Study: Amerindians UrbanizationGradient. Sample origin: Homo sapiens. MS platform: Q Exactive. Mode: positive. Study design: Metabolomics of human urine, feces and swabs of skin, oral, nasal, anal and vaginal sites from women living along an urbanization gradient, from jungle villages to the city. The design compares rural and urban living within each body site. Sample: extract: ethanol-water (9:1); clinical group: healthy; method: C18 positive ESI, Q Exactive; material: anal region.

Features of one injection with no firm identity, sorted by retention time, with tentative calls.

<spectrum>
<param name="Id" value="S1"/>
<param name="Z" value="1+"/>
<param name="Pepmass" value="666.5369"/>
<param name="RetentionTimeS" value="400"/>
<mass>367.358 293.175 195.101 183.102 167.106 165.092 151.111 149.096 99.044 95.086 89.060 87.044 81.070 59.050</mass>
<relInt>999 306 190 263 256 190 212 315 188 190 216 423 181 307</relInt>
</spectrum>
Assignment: By mass alone: 165.092 C10H13O2+, 149.096 C10H13O+, 95.086 C7H11+, 89.060 C4H9O2+, 87.044 C4H7O2+, 81.070 C6H9+, 59.050 C3H7O+. Commonly read as 89.060 (polyethylene glycol unit), though other structures fit.

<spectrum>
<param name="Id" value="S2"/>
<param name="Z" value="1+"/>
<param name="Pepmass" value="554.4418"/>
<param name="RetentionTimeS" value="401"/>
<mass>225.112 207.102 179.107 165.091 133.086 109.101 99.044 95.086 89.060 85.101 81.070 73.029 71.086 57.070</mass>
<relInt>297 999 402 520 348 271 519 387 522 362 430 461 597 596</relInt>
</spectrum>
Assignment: By mass alone: 109.101 C8H13+, 99.044 C5H7O2+, 95.086 C7H11+, 89.060 C4H9O2+, 85.101 C6H13+, 81.070 C6H9+, 73.029 C3H5O2+, 71.086 C5H11+, 57.070 C4H9+. Commonly read as 89.060 (polyethylene glycol unit), though other structures fit.

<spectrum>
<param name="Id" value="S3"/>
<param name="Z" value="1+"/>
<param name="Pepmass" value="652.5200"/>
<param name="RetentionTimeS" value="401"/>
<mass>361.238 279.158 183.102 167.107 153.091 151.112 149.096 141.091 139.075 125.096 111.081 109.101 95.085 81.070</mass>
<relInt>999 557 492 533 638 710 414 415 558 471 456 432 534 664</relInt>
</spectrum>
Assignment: By mass alone: 151.112 C10H15O+, 111.081 C7H11O+, 109.101 C8H13+, 95.085 C7H11+, 81.070 C6H9+.

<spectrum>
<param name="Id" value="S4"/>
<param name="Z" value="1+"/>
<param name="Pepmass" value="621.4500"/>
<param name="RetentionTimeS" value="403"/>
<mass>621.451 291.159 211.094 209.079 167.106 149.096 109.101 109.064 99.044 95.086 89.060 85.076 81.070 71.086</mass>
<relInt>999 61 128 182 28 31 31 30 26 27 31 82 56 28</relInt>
<ion>"C38H62NaO5+ (precursor)" "C17H23O4+" "C9H16NaO4+" "C9H14NaO4+" "C10H15O2+" "C10H13O+" "C8H13+" "C7H9O+" "C5H7O2+" "C7H11+" "" "" "C6H9+" "C5H11+"</ion>
</spectrum>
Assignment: Tentative composition C38H62NaO5+. Another ion of the same compound would help confirm this. Estimated probability 0.71.

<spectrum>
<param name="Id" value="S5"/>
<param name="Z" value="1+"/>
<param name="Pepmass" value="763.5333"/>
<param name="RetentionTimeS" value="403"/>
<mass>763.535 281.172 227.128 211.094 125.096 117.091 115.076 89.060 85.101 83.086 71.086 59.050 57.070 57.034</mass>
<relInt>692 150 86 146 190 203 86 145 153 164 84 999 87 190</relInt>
<ion>"C42H76NaO10+ (precursor)" "C14H26NaO4+" "C12H19O4+" "C9H16NaO4+" "" "C6H13O2+" "C6H11O2+" "" "C6H13+" "C6H11+" "C5H11+" "C3H7O+" "C4H9+" "C3H5O+"</ion>
</spectrum>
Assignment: Ion C42H76NaO10+, likely [M+Na]+ of C42H76O10; structure open. Another ion of the same compound would help confirm this. Estimated probability 0.74.

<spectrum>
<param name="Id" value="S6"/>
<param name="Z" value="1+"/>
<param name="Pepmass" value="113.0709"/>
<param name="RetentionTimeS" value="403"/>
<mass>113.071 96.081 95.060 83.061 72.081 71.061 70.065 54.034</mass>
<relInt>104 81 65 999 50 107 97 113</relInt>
<ion>"C5H9N2O+ (precursor)" "" "C5H7N2+ (H2O lost)" "C4H7N2+ (CH2O lost)" "" "C3H7N2+ (C2H2O lost)" "C4H8N+ (HNCO lost)" "C3H4N+ (C2H5NO lost)"</ion>
</spectrum>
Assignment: Ion C5H9N2O+, likely [M+H]+ of C5H8N2O; structure open. Estimated probability 0.78.

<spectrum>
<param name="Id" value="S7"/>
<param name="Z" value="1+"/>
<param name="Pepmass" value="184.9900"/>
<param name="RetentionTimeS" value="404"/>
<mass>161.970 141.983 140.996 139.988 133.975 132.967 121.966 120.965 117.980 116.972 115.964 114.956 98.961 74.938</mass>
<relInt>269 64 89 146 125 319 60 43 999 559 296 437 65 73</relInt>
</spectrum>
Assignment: Likely inorganic or metal-containing ion. Estimated probability 0.80.

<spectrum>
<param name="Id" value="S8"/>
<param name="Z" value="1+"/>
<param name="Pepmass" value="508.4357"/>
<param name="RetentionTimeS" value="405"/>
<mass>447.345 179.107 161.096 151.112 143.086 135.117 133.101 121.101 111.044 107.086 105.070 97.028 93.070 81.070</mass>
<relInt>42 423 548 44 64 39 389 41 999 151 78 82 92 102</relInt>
<ion>"" "C11H15O2+" "C11H13O+" "C10H15O+" "C11H11+" "" "" "" "C6H7O2+" "C8H11+" "C8H9+" "C5H5O2+" "C7H9+" "C6H9+"</ion>
</spectrum>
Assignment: Ion C31H58NO4+, likely [M+NH4]+ of C31H54O4; structure open. Estimated probability 0.84.

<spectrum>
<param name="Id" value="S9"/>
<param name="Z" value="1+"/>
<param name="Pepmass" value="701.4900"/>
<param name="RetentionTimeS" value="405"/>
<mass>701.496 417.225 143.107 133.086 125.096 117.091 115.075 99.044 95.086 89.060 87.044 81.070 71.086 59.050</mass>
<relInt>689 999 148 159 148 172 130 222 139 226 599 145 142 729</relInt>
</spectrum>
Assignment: By mass alone: 143.107 C8H15O2+, 95.086 C7H11+, 89.060 C4H9O2+, 87.044 C4H7O2+, 81.070 C6H9+, 71.086 C5H11+, 59.050 C3H7O+. Commonly read as 89.060 (polyethylene glycol unit), though other structures fit.

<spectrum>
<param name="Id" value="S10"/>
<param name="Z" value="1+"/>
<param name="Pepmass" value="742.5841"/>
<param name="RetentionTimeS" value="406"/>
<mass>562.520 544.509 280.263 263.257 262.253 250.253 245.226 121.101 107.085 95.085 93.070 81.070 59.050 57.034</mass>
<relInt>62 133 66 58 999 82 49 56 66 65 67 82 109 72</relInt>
<ion>"C36H68NO3+ (C6H12O6 lost)" "C36H66NO2+ (C6H14O7 lost)" "C18H34NO+" "" "C18H32N+" "C17H32N+" "C18H29+" "" "C8H11+" "C7H11+" "C7H9+" "C6H9+" "C3H7O+" "C3H5O+"</ion>
</spectrum>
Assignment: Probably HexCer 36:2;O3, C42H79NO9, as [M+H]+. Estimated probability 0.83.

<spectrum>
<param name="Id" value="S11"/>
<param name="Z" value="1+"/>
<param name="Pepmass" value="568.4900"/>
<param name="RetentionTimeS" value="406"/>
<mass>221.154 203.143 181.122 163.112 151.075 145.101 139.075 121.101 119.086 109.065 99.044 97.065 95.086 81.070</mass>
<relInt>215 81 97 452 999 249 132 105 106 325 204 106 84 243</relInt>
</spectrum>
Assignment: By mass alone: 163.112 C11H15O+, 145.101 C11H13+, 119.086 C9H11+, 109.065 C7H9O+, 99.044 C5H7O2+, 97.065 C6H9O+, 95.086 C7H11+, 81.070 C6H9+.

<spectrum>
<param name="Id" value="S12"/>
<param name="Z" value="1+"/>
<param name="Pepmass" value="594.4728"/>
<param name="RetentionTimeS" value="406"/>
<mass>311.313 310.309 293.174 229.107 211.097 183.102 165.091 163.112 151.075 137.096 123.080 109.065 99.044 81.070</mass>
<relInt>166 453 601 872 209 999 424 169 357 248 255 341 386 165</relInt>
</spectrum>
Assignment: By mass alone: 109.065 C7H9O+, 99.044 C5H7O2+, 81.070 C6H9+.

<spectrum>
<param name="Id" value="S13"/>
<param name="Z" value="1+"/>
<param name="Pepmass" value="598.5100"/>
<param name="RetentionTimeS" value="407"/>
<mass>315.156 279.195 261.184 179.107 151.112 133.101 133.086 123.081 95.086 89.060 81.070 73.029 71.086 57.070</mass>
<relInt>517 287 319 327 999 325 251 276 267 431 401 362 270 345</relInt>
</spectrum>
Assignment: By mass alone: 151.112 C10H15O+, 95.086 C7H11+, 89.060 C4H9O2+, 81.070 C6H9+, 73.029 C3H5O2+, 71.086 C5H11+, 57.070 C4H9+. Commonly read as 89.060 (polyethylene glycol unit), though other structures fit.

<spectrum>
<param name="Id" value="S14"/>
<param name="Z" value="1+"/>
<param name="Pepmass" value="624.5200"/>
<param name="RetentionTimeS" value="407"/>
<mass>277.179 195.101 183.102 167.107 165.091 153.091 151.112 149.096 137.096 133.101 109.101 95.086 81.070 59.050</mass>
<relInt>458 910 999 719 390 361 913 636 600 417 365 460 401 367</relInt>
<ion>"C17H25O3+" "C11H15O3+" "C10H15O3+" "C10H15O2+" "C10H13O2+" "C9H13O2+" "C10H15O+" "C10H13O+" "C9H13O+" "" "C8H13+" "C7H11+" "C6H9+" "C3H7O+"</ion>
</spectrum>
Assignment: Tentative composition C37H70NO6+. Estimated probability 0.60.

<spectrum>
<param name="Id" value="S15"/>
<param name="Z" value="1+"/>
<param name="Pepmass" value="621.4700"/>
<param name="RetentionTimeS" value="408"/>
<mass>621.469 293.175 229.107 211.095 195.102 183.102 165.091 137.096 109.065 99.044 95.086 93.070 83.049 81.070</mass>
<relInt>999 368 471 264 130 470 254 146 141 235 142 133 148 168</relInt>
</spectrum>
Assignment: By mass alone: 99.044 C5H7O2+, 95.086 C7H11+, 93.070 C7H9+, 83.049 C5H7O+, 81.070 C6H9+. Formula candidates: C35H66NaO7+, score 0.12.

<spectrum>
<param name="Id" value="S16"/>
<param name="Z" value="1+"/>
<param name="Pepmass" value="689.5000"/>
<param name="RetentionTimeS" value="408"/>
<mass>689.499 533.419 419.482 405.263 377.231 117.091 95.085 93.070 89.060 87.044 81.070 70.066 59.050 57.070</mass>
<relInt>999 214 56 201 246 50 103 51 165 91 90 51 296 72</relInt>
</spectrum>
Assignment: By mass alone: 95.085 C7H11+, 93.070 C7H9+, 89.060 C4H9O2+, 87.044 C4H7O2+, 81.070 C6H9+, 70.066 C4H8N+, 59.050 C3H7O+, 57.070 C4H9+. Commonly read as 89.060 (polyethylene glycol unit), 70.066 (proline immonium), though other structures fit.

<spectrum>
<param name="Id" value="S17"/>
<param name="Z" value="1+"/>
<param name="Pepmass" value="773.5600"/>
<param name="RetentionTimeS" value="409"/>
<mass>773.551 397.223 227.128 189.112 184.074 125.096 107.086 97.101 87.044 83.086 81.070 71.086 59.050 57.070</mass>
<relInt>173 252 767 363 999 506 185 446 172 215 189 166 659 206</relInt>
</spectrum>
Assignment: By mass alone: 107.086 C8H11+, 97.101 C7H13+, 87.044 C4H7O2+, 83.086 C6H11+, 81.070 C6H9+, 71.086 C5H11+, 59.050 C3H7O+, 57.070 C4H9+.

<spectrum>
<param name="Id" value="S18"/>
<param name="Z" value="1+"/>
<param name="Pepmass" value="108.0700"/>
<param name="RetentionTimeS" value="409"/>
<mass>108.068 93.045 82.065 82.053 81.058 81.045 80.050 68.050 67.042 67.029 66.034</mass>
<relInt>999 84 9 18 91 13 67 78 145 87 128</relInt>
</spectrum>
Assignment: By mass alone: 93.045 C5H5N2+, 81.045 C4H5N2+, 80.050 C5H6N+, 68.050 C4H6N+, 67.029 C3H3N2+, 66.034 C4H4N+.

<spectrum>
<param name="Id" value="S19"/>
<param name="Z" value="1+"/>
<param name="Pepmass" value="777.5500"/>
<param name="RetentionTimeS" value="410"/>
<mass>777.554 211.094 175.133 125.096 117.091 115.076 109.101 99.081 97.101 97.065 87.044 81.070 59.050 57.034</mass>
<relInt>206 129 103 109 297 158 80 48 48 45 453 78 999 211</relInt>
<ion>"C43H78NaO10+ (precursor)" "C9H16NaO4+" "C9H19O3+" "" "C6H13O2+" "C6H11O2+" "C8H13+" "C6H11O+" "C7H13+" "C6H9O+" "C4H7O2+" "C6H9+" "C3H7O+" "C3H5O+"</ion>
</spectrum>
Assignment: Tentative composition C43H78NaO10+.

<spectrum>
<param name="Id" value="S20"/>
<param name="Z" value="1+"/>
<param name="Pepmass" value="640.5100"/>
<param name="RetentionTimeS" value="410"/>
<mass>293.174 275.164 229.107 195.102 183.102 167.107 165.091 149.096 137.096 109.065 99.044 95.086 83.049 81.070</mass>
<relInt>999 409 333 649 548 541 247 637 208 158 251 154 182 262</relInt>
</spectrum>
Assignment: By mass alone: 149.096 C10H13O+, 109.065 C7H9O+, 99.044 C5H7O2+, 95.086 C7H11+, 83.049 C5H7O+, 81.070 C6H9+.

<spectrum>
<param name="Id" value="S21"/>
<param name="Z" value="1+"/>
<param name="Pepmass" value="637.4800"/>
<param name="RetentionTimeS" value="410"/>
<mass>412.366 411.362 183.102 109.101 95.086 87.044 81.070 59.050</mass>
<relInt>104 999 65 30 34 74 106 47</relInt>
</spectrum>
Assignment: By mass alone: 87.044 C4H7O2+, 81.070 C6H9+. Formula candidates: C36H65N2O7+, score 0.22; C41H65O5+, score 0.10; C39H66NaO5+, score 0.09.

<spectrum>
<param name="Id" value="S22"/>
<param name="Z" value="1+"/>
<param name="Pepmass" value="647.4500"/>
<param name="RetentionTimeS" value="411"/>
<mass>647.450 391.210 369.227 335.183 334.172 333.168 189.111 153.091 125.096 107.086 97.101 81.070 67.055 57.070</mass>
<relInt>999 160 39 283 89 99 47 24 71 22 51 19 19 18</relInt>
<ion>"C36H64NaO8+ (precursor)" "C20H32NaO6+" "" "C17H28NaO5+" "" "C17H26NaO5+" "C9H17O4+" "C9H13O2+" "" "C8H11+" "C7H13+" "C6H9+" "C5H7+" "C4H9+"</ion>
</spectrum>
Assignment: Ion C36H64NaO8+, likely [M+Na]+ of C36H64O8; structure open. Estimated probability 0.87.

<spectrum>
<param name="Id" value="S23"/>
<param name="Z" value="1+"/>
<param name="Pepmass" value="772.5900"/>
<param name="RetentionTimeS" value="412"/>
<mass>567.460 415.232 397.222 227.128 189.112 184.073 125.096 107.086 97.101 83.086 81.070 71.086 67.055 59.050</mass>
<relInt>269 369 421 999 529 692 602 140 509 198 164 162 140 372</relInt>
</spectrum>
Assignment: By mass alone: 107.086 C8H11+, 97.101 C7H13+, 83.086 C6H11+, 81.070 C6H9+, 71.086 C5H11+, 67.055 C5H7+, 59.050 C3H7O+.

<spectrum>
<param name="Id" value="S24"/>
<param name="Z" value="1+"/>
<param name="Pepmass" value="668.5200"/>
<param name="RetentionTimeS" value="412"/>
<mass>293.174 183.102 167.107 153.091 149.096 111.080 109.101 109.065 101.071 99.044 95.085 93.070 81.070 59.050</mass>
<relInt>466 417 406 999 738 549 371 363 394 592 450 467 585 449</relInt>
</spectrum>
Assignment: By mass alone: 149.096 C10H13O+, 111.080 C7H11O+, 109.101 C8H13+, 109.065 C7H9O+, 101.071 C4H9N2O+, 99.044 C5H7O2+, 95.085 C7H11+, 93.070 C7H9+, 81.070 C6H9+, 59.050 C3H7O+.

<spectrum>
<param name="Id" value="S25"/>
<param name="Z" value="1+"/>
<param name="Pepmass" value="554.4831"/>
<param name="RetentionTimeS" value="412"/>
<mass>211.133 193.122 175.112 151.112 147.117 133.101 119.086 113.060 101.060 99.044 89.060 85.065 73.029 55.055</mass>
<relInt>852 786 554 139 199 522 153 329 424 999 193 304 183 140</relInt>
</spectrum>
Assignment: By mass alone: 151.112 C10H15O+, 147.117 C11H15+, 119.086 C9H11+, 113.060 C6H9O2+, 101.060 C5H9O2+, 99.044 C5H7O2+, 89.060 C4H9O2+, 85.065 C5H9O+, 73.029 C3H5O2+, 55.055 C4H7+. Commonly read as 89.060 (polyethylene glycol unit), though other structures fit.

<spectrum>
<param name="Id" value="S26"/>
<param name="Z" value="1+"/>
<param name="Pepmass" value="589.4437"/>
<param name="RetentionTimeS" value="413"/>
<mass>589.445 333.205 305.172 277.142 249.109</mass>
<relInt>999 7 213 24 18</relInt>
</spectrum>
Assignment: Formula candidates: C34H62NaO6+, score 0.14.

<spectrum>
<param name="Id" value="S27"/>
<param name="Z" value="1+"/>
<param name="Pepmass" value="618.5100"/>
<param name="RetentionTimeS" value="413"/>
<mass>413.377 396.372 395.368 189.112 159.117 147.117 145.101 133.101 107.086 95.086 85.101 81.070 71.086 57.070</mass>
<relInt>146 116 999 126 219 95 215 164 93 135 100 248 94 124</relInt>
<ion>"C29H49O+" "" "C29H47+" "C9H17O4+" "C12H15+" "C11H15+" "C11H13+" "" "C8H11+" "C7H11+" "C6H13+" "C6H9+" "C5H11+" "C4H9+"</ion>
</spectrum>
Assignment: Ion C38H68NO5+, likely [M+NH4]+ of C38H64O5; structure open. Estimated probability 0.78.

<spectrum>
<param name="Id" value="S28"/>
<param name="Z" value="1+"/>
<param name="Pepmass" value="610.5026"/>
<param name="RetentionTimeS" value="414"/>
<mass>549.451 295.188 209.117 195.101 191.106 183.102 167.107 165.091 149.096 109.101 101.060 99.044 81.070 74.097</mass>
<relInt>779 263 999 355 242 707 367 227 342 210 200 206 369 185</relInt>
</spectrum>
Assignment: Formula candidates: C36H68NO6+, score 0.81. Assuming C36H68NO6+: assigned ions: 549.451 C34H61O5+, 209.117 C12H17O3+, 195.101 C11H15O3+, 191.106 C12H15O2+, 183.102 C10H15O3+, 167.107 C10H15O2+, 165.091 C10H13O2+, 149.096 C10H13O+, 109.101 C8H13+, 101.060 C5H9O2+, 99.044 C5H7O2+, 81.070 C6H9+.

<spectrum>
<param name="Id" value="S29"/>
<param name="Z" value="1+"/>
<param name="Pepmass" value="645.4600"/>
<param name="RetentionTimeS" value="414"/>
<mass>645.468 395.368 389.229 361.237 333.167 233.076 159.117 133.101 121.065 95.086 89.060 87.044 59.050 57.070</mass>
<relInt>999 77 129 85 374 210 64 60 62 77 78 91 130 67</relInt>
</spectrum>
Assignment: By mass alone: 159.117 C12H15+, 121.065 C8H9O+, 95.086 C7H11+, 89.060 C4H9O2+, 87.044 C4H7O2+, 59.050 C3H7O+, 57.070 C4H9+. Commonly read as 89.060 (polyethylene glycol unit), though other structures fit.
